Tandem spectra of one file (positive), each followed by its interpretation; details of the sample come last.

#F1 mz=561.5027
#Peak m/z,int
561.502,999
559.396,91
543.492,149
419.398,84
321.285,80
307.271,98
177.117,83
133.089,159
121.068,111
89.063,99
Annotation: Losses from the precursor: H2O to 543.492. Observed at 6.9 min.

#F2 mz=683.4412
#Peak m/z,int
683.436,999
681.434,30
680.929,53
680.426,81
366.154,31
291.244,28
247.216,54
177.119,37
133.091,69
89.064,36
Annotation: Ion formula probably C35H64NaO11+. A better scan would help confirm this. Observed at 7.0 min.

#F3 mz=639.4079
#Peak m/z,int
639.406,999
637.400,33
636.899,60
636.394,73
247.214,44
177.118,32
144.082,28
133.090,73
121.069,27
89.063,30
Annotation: Ion formula probably C33H60NaO10+. A better scan would help confirm this. Observed at 7.1 min.

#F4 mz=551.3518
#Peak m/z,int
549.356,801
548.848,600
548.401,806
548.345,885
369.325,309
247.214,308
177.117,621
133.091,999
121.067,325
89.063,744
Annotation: Ion formula probably C29H52NaO8+. This ion alone may not settle the call. Observed at 7.1 min.

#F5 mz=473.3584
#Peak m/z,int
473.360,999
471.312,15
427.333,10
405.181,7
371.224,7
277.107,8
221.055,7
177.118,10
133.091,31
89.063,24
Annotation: Ion formula probably C30H49O4+. A better scan would help confirm this. Observed at 7.1 min.

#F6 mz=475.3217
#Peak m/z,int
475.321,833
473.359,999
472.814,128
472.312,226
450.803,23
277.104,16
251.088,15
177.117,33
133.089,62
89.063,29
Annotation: Ion formula probably C27H43N2O5+. The call may need more than this one scan. Observed at 7.2 min.

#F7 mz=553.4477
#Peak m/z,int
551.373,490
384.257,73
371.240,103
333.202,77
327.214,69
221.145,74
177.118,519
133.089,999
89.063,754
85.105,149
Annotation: Ion formula probably C28H61N2O8+. This ion alone may not settle the call. Much of the strong signal is not assigned to this ion. Observed at 7.3 min.

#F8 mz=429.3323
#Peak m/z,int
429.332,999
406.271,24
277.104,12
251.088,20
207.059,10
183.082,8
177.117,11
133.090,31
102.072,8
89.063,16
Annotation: Ion formula probably C23H45N2O5+. This ion alone may not settle the call. Observed at 7.3 min.

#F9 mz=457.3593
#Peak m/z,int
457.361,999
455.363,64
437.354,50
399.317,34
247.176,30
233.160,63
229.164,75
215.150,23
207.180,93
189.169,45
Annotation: Losses from the precursor: HF to 437.354. Observed at 7.6 min.

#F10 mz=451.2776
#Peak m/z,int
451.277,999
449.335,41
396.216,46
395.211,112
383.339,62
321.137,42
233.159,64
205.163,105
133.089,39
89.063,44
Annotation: Ion formula probably C27H40NaO4+. This ion alone may not settle the call. Observed at 7.8 min.

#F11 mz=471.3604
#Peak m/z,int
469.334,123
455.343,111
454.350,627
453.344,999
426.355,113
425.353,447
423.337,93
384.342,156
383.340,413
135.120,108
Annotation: Ion formula probably C29H47N2O3+. A better scan would help confirm this. Confidence 0.87. Observed at 7.8 min.

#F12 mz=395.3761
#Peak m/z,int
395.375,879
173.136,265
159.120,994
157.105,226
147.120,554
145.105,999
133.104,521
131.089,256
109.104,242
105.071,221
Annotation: Unassigned. Observed at 7.9 min.

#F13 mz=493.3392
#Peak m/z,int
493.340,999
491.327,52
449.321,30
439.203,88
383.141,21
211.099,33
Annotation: Ion formula probably C29H46N2NaO3+. This ion alone may not settle the call. Observed at 8.0 min.

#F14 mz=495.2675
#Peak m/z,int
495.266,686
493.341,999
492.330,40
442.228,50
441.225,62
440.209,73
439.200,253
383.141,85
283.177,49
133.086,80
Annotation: Ion formula C30H40O4P+; adduct and structure open. A better scan would help confirm this. Observed at 8.0 min.

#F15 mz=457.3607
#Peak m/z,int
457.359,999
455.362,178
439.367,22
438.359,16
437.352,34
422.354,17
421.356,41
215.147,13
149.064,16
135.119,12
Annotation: Ion formula probably C30H47O3+. What was isolated is the M+2 isotope of that ion. Observed at 8.1 min.

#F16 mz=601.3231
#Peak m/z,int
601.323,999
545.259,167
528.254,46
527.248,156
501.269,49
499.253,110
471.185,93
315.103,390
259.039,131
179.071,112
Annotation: Ranked ion formulas (unconfirmed): C30H49O12+ 0.35. Losses from the precursor: C4H8 to 545.259. Observed at 8.2 min.

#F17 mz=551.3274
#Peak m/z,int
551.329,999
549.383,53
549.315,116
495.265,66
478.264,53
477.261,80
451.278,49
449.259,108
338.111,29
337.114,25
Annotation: Ion formula probably C33H44FN2O4+. A better scan would help confirm this. Confidence 0.72. Observed at 8.4 min.
Candidates for C33H43FN2O4 [M+H]+, with the chance of each: Cc1nc2c(cc(C3CCC(C)(C)CC3)n2C)c(-c2cc(F)c3c(c2C)CCCO3)c1C(OC(C)(C)C)C(=O)O, p=0.27 | something else, p=0.73

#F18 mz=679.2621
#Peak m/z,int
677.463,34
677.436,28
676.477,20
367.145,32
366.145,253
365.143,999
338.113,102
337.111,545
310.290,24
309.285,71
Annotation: Ranked ion formulas (unconfirmed): C33H43O15+ 0.37. Observed at 8.4 min.

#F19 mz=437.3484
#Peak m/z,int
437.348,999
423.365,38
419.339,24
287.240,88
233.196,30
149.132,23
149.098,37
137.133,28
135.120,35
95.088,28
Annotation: Losses from the precursor: H2O to 419.339. By mass alone: 137.133 C10H17+. Observed at 8.9 min.

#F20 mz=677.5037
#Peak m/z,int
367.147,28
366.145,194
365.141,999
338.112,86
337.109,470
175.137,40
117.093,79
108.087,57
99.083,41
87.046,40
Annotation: Ion formula probably C37H70N2NaO7+. A better scan would help confirm this. Observed at 9.0 min.

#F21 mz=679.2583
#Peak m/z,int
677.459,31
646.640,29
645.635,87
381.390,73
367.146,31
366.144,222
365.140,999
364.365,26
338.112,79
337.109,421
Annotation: Ranked ion formulas (unconfirmed): C33H43O15+ 0.48. Observed at 9.1 min.

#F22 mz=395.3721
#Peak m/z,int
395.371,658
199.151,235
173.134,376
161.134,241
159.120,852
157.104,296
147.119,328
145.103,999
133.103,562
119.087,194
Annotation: Fragment formulas: 199.151 C15H19+, 173.134 C13H17+, 161.134 C12H17+, 147.119 C11H15+, 145.103 C11H13+, 133.103 C10H13+. Ion formula probably C29H47+. Confidence 0.88. Observed at 9.2 min.
Candidates, with the chance of each: Ikshusterol, CCC(CCC(C)C1CCC2C3C(O)C=C4CC(O)CCC4(C)C3CCC12C)C(C)C as [M+H-2H2O]+, p=0.19 | Stigmast-4-ene-3,6-diol, CCC(CCC(C)C1CCC2C3CC(O)C4=CC(O)CCC4(C)C3CCC12C)C(C)C as [M+H-2H2O]+, p=0.04 | CCC(CCC(C)C1CCC2C3C=CC4=CC=CCC4(C)C3CCC12C)C(C)C as [M+H]+, p=0.04 | something else, p=0.73

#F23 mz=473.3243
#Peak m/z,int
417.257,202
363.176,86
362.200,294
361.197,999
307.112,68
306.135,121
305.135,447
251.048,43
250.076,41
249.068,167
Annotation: Ion formula probably C29H46O3P+. A better scan would help confirm this. Confidence 0.75. Observed at 9.3 min.
Candidates for C29H45O3P [M+H]+, with the chance of each: CC(C)(C)c1ccc(OP(C)(=O)Oc2ccc(C(C)(C)C)cc2C(C)(C)C)c(C(C)(C)C)c1, p=0.18 | bis(2,4-ditert-butylphenyl) methyl phosphite, COP(Oc1ccc(C(C)(C)C)cc1C(C)(C)C)Oc1ccc(C(C)(C)C)cc1C(C)(C)C, p=0.10 | Cc1cc(C(C)(C)C)c(OP(O)Oc2ccc(C(C)(C)C)cc2C(C)(C)C)c(C(C)(C)C)c1, p=0.08 | something else, p=0.64

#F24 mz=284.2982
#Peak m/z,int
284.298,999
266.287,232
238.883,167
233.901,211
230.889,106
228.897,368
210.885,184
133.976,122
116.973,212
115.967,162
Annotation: Ion formula probably C18H38NO+. A better scan would help confirm this. Much of the strong signal is not assigned to this ion. Observed at 9.3 min.

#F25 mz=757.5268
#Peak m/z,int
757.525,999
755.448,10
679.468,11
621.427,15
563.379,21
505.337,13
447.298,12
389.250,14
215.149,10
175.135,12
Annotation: Ion formula probably C42H75N2NaO6P+. This ion alone may not settle the call. Confidence 0.86. Observed at 9.4 min.

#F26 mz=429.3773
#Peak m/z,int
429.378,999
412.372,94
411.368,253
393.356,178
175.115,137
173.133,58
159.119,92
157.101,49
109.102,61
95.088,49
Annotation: Ion formula C29H49O2+; adduct and structure open. A better scan would help confirm this. Confidence 0.94. Observed at 9.4 min.

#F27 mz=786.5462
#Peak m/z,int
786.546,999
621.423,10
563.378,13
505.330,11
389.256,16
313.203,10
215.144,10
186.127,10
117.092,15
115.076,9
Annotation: Ion formula probably C44H78NNaO7P+. This ion alone may not settle the call. Confidence 0.72. Observed at 9.6 min.

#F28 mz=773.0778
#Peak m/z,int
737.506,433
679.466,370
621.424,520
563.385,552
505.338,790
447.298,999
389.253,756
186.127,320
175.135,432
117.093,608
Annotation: By mass alone: 117.093 C6H13O2+. Observed at 9.6 min.

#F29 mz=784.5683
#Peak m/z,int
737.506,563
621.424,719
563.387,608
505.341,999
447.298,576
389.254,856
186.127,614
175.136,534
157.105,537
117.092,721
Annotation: Ion formula probably C44H83NO6PS+. A better scan would help confirm this. Confidence 0.71. Observed at 9.6 min.

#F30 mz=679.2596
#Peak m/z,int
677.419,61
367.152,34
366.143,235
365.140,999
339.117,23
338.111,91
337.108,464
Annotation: Ranked ion formulas (unconfirmed): C33H43O15+ 0.39. Observed at 9.7 min.

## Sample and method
Organism: Homo sapiens
Instrument: maXis
Preparation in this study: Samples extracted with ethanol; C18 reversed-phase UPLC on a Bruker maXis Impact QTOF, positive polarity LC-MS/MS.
Material: skin swab
Method: C18 RP-UPLC maXis Impact positive mode
Clinical group: healthy late preterm infant
